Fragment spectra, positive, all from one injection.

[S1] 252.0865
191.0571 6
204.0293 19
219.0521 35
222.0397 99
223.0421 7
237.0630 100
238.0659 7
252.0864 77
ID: Unknown. Observed at 111 s.

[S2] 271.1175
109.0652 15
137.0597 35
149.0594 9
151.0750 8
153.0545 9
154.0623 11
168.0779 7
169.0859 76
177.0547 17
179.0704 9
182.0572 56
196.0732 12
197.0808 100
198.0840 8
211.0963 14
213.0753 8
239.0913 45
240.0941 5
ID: Fragments with one fitting formula: 109.0652 C7H9O+. Observed at 114 s.

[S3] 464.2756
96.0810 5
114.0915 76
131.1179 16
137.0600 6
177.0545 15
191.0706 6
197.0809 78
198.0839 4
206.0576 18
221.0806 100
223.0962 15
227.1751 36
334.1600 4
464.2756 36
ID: No annotation. Observed at 115 s.

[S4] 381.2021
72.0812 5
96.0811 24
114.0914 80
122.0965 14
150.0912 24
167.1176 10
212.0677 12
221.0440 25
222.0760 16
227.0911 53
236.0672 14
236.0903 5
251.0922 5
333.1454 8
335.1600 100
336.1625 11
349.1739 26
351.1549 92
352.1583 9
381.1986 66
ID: Fragments with one fitting formula: 122.0965 C8H12N+, 96.0811 C6H10N+. Observed at 118 s.

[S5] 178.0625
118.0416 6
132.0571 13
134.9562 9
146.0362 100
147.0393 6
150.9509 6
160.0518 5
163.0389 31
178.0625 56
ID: Probably not a sample metabolite as such: calcium adduct ion, CaC4H14N2O3+. Estimated probability 0.66. Observed at 125 s.

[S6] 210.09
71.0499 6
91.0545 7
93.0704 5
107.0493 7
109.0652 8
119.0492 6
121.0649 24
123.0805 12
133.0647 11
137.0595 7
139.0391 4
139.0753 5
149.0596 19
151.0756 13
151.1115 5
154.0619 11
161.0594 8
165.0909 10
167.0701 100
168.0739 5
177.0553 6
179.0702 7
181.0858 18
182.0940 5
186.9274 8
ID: Fragments with one fitting formula: 109.0652 C7H9O+, 91.0545 C7H7+, 71.0499 C4H7O+. Observed at 126 s.

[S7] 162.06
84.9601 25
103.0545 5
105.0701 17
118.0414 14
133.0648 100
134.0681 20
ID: Not annotated. Observed at 126 s.

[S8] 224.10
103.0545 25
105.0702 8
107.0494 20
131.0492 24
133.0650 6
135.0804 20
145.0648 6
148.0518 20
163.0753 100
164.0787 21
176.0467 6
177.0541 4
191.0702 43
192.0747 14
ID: The ion is C12H15O4+. The selected precursor is its M+1 isotope peak. Estimated probability 0.98. Observed at 130 s.

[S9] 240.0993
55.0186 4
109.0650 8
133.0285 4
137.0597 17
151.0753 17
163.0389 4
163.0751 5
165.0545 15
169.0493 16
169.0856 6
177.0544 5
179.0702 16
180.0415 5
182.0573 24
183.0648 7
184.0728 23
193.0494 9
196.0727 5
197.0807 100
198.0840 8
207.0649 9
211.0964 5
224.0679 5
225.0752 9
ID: Unknown. Observed at 131 s.

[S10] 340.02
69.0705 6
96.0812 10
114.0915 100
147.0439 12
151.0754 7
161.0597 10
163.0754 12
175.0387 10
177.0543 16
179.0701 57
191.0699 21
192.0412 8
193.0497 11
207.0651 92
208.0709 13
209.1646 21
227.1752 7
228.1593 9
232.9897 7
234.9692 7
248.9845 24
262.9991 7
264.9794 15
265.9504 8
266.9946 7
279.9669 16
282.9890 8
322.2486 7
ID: Fragments with one fitting formula: 96.0812 C6H10N+, 69.0705 C5H9+. Observed at 131 s.

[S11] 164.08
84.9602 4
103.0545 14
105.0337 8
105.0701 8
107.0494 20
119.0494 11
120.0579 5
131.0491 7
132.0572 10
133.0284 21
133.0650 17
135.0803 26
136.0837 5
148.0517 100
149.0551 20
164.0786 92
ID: No confident match or formula. Observed at 131 s.

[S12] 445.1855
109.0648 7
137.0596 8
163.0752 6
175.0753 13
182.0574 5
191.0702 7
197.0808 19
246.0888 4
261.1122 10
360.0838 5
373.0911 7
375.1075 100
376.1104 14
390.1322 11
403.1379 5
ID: Not annotated. Observed at 131 s.

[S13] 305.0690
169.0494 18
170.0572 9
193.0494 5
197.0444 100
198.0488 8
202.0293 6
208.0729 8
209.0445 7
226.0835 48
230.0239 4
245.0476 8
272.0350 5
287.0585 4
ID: No annotation. Observed at 136 s.

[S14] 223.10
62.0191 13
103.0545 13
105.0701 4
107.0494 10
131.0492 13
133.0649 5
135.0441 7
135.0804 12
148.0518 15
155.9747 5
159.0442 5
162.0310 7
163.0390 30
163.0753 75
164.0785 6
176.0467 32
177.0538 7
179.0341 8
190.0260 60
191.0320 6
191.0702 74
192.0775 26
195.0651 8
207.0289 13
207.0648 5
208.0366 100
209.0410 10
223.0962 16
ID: Fragments with one fitting formula: 103.0545 C8H7+. Observed at 137 s.

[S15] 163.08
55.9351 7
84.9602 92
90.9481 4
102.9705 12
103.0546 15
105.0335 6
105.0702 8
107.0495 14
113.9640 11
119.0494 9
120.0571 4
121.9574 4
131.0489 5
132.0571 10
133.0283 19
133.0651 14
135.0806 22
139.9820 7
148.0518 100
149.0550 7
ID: No confident match or formula. Observed at 138 s.

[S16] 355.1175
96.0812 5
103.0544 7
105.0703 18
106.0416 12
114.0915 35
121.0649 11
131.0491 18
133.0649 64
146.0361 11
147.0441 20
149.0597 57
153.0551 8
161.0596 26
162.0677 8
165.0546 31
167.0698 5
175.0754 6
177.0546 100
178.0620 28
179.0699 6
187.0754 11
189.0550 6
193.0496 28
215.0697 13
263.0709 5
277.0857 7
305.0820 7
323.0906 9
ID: Fragments with one fitting formula: 153.0551 C8H9O3+, 105.0703 C8H9+, 103.0544 C8H7+, 96.0812 C6H10N+. Observed at 142 s.

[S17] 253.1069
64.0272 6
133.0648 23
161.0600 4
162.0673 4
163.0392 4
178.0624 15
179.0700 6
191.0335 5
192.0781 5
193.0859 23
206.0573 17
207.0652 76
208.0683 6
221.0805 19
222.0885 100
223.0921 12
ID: Unknown. Observed at 142 s.

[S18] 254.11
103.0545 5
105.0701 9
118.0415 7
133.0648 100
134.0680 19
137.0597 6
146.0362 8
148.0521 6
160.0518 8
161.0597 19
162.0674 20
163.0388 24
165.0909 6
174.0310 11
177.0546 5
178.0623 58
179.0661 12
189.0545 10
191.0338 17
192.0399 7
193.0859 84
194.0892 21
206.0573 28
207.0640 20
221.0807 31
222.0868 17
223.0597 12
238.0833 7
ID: The ion is C13H17O5+. The selected precursor is its M+1 isotope peak. Estimated probability 0.93. Observed at 143 s.

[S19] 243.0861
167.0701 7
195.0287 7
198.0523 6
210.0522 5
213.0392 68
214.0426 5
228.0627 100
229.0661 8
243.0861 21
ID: Unknown. Observed at 152 s.

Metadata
Sample origin: Euphorbiaceae
MS platform: Q-Exactive Plus
Preparation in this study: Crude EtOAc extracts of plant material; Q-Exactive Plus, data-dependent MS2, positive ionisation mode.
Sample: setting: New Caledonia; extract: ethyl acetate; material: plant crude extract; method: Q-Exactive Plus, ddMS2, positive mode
Dataset: New Caledonian Euphorbiaceae part1
Accession: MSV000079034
